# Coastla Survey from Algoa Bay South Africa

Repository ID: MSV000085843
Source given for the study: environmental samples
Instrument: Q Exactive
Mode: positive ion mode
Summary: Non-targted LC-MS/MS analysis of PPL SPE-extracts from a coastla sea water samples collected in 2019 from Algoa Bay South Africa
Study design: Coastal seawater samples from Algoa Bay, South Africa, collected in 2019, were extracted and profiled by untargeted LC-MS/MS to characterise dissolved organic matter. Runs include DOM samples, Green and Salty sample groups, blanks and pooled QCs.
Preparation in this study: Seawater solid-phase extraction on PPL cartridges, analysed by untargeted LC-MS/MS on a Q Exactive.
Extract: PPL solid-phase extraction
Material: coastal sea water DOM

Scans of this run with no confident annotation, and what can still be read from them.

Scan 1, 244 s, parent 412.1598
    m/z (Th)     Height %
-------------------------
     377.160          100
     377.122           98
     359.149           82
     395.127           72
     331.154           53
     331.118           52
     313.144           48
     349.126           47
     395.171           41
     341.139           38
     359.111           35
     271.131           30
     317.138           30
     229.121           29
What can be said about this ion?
Tentative composition C19H26NO9+. Another ion of the same compound would help confirm this.

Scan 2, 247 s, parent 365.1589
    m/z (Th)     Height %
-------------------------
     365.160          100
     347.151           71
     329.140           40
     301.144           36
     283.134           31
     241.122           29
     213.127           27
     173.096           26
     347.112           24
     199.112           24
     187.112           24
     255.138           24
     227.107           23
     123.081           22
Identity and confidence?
Losses from the precursor: 2 H2O to 329.140, CH2O2 + H2O to 301.144. Ion C19H25O7+, likely [M+H]+ of C19H24O7; structure open. Confidence 0.87.

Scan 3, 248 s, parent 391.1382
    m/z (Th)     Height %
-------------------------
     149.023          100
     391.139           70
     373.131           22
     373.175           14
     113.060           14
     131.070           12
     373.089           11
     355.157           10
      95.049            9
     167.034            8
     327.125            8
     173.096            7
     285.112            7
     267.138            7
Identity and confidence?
Composition C20H23O8+; not identified further. A better scan would help confirm this. Confidence 0.98.

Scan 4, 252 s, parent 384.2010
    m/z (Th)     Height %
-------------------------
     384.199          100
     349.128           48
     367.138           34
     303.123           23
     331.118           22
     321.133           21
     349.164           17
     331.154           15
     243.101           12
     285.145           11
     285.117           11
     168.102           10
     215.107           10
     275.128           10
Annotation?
Losses from the precursor: H2O + NH3 to 349.164.

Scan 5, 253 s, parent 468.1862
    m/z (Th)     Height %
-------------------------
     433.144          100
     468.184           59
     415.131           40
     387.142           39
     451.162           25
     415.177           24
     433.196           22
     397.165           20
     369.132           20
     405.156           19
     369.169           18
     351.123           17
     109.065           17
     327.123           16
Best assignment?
Low-mass fragments fit 109.065 C7H9O+.

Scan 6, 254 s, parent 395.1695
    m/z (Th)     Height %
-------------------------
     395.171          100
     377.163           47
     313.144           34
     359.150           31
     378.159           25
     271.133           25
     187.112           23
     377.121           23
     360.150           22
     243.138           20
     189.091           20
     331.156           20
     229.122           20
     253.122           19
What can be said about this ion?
Losses from the precursor: 2 H2O to 359.150. Ion C20H27O8+, likely [M+H]+ of C20H26O8; structure open. Confidence 0.95.
Possible structures for C20H26O8 [M+H]+ (probability): 0.19 Glaucarubolone, CC1=CC(=O)C(O)C2(C)C1CC1OC(=O)C(O)C3C(C)C(O)C4(O)OCC13C42 | 0.10 Samaderine E, CC1=CC(=O)C(O)C2(C)C1CC1OC(=O)CC3(O)C4(C)OCC13C2C(O)C4O | 0.05 CC1=CC(=O)CC2(C)C1CC1OC(=O)C(O)C3(O)C4(C)OCC13C2C(O)C4O | 0.04 CC1=CC(=O)C(O)C2(C)C3C4(O)OCC35C(CC12O)OC(=O)CC5C(C)C4O | 0.62 none of these

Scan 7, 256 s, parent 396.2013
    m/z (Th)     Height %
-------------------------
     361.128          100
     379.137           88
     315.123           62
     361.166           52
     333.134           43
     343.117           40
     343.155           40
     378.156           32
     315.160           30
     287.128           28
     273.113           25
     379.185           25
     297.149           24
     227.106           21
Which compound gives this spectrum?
Losses from the precursor: H2O + NH3 to 361.166. Main product ions: 361.166 C20H25O6+, 343.155 C20H23O5+, 333.134 C18H21O6+, 315.123 C18H19O5+. Ion C20H30NO7+, likely [M+NH4]+ of C20H26O7; structure open. Confidence 0.94.

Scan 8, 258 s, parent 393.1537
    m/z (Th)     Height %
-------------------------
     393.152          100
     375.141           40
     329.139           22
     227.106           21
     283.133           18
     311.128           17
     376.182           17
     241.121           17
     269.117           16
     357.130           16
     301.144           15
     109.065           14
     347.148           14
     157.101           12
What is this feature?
Losses from the precursor: CH2O2 to 347.148, CH2O2 + H2O to 329.139. Low-mass fragments fit 109.065 C7H9O+.

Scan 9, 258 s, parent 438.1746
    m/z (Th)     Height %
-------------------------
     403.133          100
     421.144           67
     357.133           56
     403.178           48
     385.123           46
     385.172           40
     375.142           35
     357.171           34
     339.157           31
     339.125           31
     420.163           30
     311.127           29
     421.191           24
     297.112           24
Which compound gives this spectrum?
Unassigned.

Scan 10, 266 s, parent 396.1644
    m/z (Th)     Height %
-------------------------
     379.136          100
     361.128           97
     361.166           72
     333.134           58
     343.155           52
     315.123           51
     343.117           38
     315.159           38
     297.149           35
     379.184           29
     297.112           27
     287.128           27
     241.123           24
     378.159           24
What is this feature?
Losses from the precursor: H2O + NH3 to 361.128. Ion C19H26NO8+, likely [M+NH4]+ of C19H22O8; structure open. Confidence 0.88.

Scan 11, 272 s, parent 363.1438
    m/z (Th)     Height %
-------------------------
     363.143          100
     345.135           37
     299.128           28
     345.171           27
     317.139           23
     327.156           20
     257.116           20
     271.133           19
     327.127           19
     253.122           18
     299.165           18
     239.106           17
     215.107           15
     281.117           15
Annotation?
Losses from the precursor: H2O to 345.135, CH2O2 to 317.139, CH2O2 + H2O to 299.128. Ion C19H23O7+, likely [M+H]+ of C19H22O7; structure open. Confidence 0.86.

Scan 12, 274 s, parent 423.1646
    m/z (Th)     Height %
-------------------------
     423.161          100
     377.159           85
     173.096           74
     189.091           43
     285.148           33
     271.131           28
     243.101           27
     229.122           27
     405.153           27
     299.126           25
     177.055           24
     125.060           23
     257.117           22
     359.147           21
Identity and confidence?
Losses from the precursor: C6H12O6 to 243.101. Low-mass fragments fit 125.060 C7H9O2+.

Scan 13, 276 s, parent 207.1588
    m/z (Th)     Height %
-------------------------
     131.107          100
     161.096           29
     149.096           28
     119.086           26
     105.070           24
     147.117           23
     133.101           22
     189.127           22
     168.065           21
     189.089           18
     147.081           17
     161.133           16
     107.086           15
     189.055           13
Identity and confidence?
Fragment formulas: 131.107 C7H15O2+, 119.086 C9H11+, 107.086 C8H11+, 105.070 C8H9+. Ion C10H23O4+, likely [M+H]+ of C10H22O4; structure open.

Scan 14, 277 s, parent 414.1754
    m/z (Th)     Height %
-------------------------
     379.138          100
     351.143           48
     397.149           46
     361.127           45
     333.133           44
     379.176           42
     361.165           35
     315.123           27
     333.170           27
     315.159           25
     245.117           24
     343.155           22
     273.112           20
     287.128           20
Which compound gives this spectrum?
Losses from the precursor: NH3 to 397.149. Ion C19H28NO9+, likely [M+NH4]+ of C19H24O9; structure open. Confidence 0.93.

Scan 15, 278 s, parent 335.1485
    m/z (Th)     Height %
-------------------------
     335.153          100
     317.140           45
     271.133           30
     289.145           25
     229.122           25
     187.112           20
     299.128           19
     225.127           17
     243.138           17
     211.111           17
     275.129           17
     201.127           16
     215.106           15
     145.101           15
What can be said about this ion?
Losses from the precursor: 2 H2O to 299.128, CH2O2 to 289.145, C2H4O2 to 275.129, CH2O2 + H2O to 271.133. Low-mass fragments fit 145.101 C11H13+.

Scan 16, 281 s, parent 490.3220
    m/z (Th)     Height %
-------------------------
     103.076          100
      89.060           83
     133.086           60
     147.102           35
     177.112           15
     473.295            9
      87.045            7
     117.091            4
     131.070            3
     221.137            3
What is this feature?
[M+NH4]+ of C21H44O11, probably COCCOCCOCCOCCOCCOCCOCCOCCOCCOCCO. Confidence 0.75.
Possible structures for C21H44O11 [M+NH4]+ (probability): 0.75 COCCOCCOCCOCCOCCOCCOCCOCCOCCOCCO | 0.25 none of these

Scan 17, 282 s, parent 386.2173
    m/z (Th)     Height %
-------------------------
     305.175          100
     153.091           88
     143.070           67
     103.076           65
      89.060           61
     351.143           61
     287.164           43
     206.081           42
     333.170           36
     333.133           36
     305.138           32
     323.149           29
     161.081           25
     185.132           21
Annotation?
Main product ions: 305.175 C18H25O4+, 287.164 C18H23O3+, 153.091 C9H13O2+, 143.070 C7H11O3+, 103.076 C5H11O2+, 89.060 C4H9O2+. Tentative composition C19H32NO7+. Confidence 0.81.

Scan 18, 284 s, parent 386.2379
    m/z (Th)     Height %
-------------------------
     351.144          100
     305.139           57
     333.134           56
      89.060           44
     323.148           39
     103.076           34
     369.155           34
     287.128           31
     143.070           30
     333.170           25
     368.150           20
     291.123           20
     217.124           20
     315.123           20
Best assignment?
Main product ions: 143.070 C7H11O3+, 103.076 C5H11O2+, 89.060 C4H9O2+. Ion C16H36NO9+, likely [M+NH4]+ of C16H32O9; structure open. Some main peaks are unassigned, so the spectrum may be mixed.

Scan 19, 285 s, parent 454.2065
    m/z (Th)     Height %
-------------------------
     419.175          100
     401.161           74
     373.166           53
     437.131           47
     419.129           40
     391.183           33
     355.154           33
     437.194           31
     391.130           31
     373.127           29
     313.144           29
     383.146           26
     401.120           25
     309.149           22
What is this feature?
Ion C22H32NO9+, likely [M+NH4]+ of C22H28O9; structure open. Confidence 0.94.

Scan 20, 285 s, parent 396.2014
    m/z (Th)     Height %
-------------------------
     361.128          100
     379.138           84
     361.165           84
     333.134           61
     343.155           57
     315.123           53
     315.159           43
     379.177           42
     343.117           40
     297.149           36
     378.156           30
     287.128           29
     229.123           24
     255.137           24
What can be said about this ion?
Losses from the precursor: NH3 to 379.177, H2O + NH3 to 361.165. Ion C20H30NO7+, likely [M+NH4]+ of C20H26O7; structure open. Confidence 0.97.

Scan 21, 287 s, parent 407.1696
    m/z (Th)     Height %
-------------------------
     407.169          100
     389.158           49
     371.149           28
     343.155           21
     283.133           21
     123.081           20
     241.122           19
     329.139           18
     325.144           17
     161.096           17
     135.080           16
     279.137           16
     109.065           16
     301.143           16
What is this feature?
Losses from the precursor: 2 H2O to 371.149, CH2O2 + H2O to 343.155. Ion C21H27O8+, likely [M+H]+ of C21H26O8; structure open. A better scan would help confirm this. Confidence 0.85.

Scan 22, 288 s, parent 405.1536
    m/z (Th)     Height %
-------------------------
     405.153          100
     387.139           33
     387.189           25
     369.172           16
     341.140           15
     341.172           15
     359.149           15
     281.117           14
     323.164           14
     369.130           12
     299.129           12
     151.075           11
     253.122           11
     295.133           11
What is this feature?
Losses from the precursor: CH2O2 to 359.149, CH2O2 + H2O to 341.140. Composition C21H25O8+; not identified further. A better scan would help confirm this. Confidence 0.97.

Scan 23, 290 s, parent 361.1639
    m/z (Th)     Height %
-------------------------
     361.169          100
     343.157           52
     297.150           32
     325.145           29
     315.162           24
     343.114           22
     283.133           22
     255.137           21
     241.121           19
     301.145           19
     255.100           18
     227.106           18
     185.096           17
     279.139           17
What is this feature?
Losses from the precursor: 2 H2O to 325.145, CH2O2 + H2O to 297.150.

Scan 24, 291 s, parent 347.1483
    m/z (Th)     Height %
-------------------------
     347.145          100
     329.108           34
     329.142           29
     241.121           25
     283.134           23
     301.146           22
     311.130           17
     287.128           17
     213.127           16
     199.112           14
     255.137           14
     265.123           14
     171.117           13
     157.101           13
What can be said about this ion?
Losses from the precursor: C2H4O2 to 287.128, CH2O2 + H2O to 283.134, C6H8O6 to 171.117. Low-mass fragments fit 157.101 C12H13+.

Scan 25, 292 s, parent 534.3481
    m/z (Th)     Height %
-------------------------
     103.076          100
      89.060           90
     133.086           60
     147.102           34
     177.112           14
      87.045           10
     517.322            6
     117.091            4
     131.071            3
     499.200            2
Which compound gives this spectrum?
Main product ions: 147.102 C7H15O3+, 133.086 C6H13O3+, 103.076 C5H11O2+, 89.060 C4H9O2+. [M+NH4]+ of C23H48O12, probably COCCOCCOCCOCCOCCOCCOCCOCCOCCOCCOCCO. Class: Organooxygen compounds. Confidence 0.77.
Possible structures for C23H48O12 [M+NH4]+ (probability): 0.77 COCCOCCOCCOCCOCCOCCOCCOCCOCCOCCOCCO | 0.23 none of these

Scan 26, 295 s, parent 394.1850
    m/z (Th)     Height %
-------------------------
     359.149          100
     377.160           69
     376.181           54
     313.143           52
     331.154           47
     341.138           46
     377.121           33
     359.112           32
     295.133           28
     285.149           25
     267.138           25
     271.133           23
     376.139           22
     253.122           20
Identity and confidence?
Losses from the precursor: NH3 to 377.160, H2O + NH3 to 359.149.

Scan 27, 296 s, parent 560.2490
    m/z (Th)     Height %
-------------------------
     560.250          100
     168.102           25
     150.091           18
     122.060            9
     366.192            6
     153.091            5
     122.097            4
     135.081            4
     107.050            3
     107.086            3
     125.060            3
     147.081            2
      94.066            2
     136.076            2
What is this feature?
Formula candidates: C29H38NO10+ (93% of fragment height). If C29H38NO10+: fragments: 366.192 C19H28NO6+, 168.102 C9H14NO2+, 153.091 C9H13O2+, 150.091 C9H12NO+.

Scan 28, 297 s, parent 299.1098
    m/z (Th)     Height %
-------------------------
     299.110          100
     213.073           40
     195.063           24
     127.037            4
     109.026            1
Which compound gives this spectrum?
[M+Na]+ of C12H20O7, probably 3R-[3R-(3R-Hydroxybutyryloxy)-butyryloxy)buteric acid, CC(O)CC(=O)OC(C)CC(=O)OC(C)CC(=O)O. Confidence 0.71.
Possible structures for C12H20O7 [M+Na]+ (probability): 0.71 3R-[3R-(3R-Hydroxybutyryloxy)-butyryloxy)buteric acid, CC(O)CC(=O)OC(C)CC(=O)OC(C)CC(=O)O | 0.29 none of these

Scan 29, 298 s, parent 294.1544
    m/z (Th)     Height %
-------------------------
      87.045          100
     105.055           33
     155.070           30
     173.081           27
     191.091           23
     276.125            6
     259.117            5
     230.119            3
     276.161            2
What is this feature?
Assigned ions: 191.091 C8H15O5+, 173.081 C8H13O4+, 155.070 C8H11O3+, 105.055 C4H9O3+, 87.045 C4H7O2+. Tentatively 3R-[3R-(3R-Hydroxybutyryloxy)-butyryloxy)buteric acid, CC(O)CC(=O)OC(C)CC(=O)OC(C)CC(=O)O (C12H20O7, [M+NH4]+). Class: Carboxylic acids and derivatives. Confidence 0.70.
Possible structures for C12H20O7 [M+NH4]+ (probability): 0.70 3R-[3R-(3R-Hydroxybutyryloxy)-butyryloxy)buteric acid, CC(O)CC(=O)OC(C)CC(=O)OC(C)CC(=O)O | 0.30 none of these
